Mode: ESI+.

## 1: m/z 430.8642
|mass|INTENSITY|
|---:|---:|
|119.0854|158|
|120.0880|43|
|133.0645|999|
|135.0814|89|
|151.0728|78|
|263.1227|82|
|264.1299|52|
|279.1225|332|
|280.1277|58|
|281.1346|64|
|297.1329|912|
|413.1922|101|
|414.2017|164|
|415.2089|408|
Small ions: 135.0814 C9H11O+, 119.0854 C9H11+. Eluted at 0.7 min.

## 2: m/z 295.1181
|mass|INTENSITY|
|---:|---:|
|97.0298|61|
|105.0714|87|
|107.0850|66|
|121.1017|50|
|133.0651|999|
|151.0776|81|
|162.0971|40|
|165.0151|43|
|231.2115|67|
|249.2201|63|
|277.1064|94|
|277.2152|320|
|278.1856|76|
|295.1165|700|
Ion formula probably C15H19O6+. A better scan would help confirm this. Eluted at 0.7 min.
Annotated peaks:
- 107.0850 C8H11+
- 121.1017 C9H13+
- 133.0651 C9H9O+
- 277.1064 C15H17O5+ (H2O lost)
- 295.1165 precursor

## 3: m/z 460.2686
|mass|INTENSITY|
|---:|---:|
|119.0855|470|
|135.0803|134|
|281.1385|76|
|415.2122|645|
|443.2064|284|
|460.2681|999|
Ion formula probably C26H38NO6+. Eluted at 0.7 min.
Annotated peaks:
- 119.0855 C9H11+
- 135.0803 C9H11O+
- 281.1385 C15H21O5+
- 415.2122 C24H31O6+ (C2H7N lost)
- 460.2681 precursor

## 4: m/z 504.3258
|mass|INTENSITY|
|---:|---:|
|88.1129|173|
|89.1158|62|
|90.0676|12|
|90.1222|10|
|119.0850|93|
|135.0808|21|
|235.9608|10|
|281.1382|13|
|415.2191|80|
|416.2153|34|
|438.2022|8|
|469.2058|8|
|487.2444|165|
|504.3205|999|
Small ions: 135.0808 C9H11O+, 119.0850 C9H11+, 88.1129 C5H14N+. Eluted at 0.7 min.

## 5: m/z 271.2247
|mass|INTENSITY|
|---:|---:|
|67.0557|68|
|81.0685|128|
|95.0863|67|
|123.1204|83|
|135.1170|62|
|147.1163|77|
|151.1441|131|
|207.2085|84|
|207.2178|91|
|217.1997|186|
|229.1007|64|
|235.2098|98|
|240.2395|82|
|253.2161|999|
Formula candidates: C16H31O3+ (36% of fragment height). Under C16H31O3+: peaks explained: 253.2161 C16H29O2+, 147.1163 C11H15+, 135.1170 C10H15+, 95.0863 C7H11+. Eluted at 0.8 min.

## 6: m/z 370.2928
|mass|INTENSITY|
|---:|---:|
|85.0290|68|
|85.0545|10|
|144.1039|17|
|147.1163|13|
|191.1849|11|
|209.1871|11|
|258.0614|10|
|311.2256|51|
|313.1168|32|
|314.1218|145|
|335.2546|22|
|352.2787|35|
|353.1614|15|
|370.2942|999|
Ion formula probably C21H40NO4+. A better scan would help confirm this. Eluted at 0.8 min.

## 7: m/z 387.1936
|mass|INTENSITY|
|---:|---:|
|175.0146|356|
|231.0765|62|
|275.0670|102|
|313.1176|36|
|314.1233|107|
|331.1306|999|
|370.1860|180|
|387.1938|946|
Ion formula probably C21H27N2O5+. A better scan would help confirm this. Eluted at 0.8 min.
Annotated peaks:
- 231.0765 C12H11N2O3+
- 275.0670 C13H11N2O5+
- 331.1306 C17H19N2O5+ (C4H8 lost)
- 370.1860 C21H26N2O4+•
- 387.1938 precursor

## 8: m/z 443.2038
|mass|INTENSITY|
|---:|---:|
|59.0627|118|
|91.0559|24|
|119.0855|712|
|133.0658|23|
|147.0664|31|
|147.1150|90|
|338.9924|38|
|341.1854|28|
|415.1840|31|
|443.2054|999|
Ion formula probably C25H31O7+. This ion alone may not settle the call. Eluted at 0.8 min.
Annotated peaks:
- 119.0855 C9H11+
- 443.2054 precursor

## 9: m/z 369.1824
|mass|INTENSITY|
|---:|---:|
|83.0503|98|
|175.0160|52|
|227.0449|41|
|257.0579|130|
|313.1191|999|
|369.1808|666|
Ion formula probably C21H25N2O4+. Eluted at 0.8 min.
Annotated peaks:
- 227.0449 C12H7N2O3+
- 313.1191 C17H17N2O4+ (C4H8 lost)
- 369.1808 precursor

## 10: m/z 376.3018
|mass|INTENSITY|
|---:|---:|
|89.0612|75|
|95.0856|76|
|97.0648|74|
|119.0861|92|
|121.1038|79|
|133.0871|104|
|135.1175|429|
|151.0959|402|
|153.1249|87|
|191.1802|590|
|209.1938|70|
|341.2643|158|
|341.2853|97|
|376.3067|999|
Ion formula probably C20H42NO5+. Eluted at 0.8 min.
Annotated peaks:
- 95.0856 C7H11+
- 97.0648 C6H9O+
- 119.0861 C9H11+
- 135.1175 C10H15+
- 151.0959 C6H15O4+
- 191.1802 C14H23+
- 376.3067 precursor

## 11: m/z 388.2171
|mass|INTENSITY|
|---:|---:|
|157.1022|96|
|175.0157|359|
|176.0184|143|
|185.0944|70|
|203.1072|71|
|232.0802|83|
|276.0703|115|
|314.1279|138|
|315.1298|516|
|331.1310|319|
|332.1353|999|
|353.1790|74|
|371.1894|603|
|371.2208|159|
Losses from the precursor: NH3 to 371.1894. Small ions: 157.1022 C12H13+. Eluted at 0.8 min.

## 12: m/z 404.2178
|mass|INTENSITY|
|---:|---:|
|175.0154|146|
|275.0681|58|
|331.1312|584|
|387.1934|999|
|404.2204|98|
Likely metal adduct ion. Eluted at 0.8 min.

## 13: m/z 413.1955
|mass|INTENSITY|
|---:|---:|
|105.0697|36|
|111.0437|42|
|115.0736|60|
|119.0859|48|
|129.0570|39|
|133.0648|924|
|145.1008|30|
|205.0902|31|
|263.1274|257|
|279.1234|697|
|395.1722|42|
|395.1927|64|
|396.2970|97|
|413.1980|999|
Ion C24H29O6+, likely [M+H]+ of C24H28O6; structure open. Eluted at 0.8 min.
Annotated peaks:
- 111.0437 C6H7O2+
- 119.0859 C9H11+
- 133.0648 C9H9O+
- 263.1274 C15H19O4+
- 279.1234 C15H19O5+
- 413.1980 precursor

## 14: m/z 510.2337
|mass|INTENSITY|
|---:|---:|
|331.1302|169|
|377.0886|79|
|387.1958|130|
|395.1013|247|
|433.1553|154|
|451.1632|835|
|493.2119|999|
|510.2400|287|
Ion formula probably C22H42NO8P2+. A better scan would help confirm this. Eluted at 0.8 min.
Annotated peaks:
- 395.1013 C15H25O8P2+
- 433.1553 C19H31O7P2+ (C3H11NO lost)
- 451.1632 C19H33O8P2+ (C3H9N lost)
- 493.2119 C22H39O8P2+ (NH3 lost)
- 510.2400 precursor

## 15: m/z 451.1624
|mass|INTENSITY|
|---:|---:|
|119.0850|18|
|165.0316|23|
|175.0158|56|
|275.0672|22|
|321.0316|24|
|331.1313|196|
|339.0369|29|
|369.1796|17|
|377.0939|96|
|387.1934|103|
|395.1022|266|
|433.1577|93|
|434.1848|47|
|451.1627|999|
Losses from the precursor: C4H8 to 395.1022. Small ions: 119.0850 C9H11+. Eluted at 0.9 min.

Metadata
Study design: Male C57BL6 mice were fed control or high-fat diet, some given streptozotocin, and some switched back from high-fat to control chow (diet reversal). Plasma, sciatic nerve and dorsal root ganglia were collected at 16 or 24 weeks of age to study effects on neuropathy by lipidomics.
Run type: pooled QC
Project: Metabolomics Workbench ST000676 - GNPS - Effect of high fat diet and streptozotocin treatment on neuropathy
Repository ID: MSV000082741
